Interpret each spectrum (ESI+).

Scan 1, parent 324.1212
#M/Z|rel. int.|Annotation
139.039|6|C7H7O3+ (C12H11NO lost)
197.010|9|
213.055|19|C13H9O3+ (C6H9NO lost)
215.023|9|
273.077|5|
288.097|8|
291.085|5|
304.142|6|
306.112|100|C19H16NO3+ (H2O lost)
307.111|16|
Annotation: Ion formula probably C19H18NO4+. Confidence 0.78. Observed at 1.7 min.

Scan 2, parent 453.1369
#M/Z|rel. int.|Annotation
124.042|4|
149.056|4|
155.068|3|C6H12NaO3+
181.048|9|
309.093|5|C13H18NaO7+ (C6H8O4 lost)
329.087|4|
391.135|21|C18H24NaO8+ (CH2O3 lost)
392.135|5|
393.109|9|
453.136|100|C19H26NaO11+ precursor
Annotation: Ion formula probably C19H26NaO11+. Confidence 0.79. Observed at 3.2 min.

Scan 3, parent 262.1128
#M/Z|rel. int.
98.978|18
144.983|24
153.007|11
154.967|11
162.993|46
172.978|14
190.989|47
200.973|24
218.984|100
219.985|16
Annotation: Reads as calcium adduct ion (CaC10H23N2OCl+). Confidence 0.75. Observed at 0.2 min.

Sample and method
Source: Homo sapiens
Instrument: maXis
Preparation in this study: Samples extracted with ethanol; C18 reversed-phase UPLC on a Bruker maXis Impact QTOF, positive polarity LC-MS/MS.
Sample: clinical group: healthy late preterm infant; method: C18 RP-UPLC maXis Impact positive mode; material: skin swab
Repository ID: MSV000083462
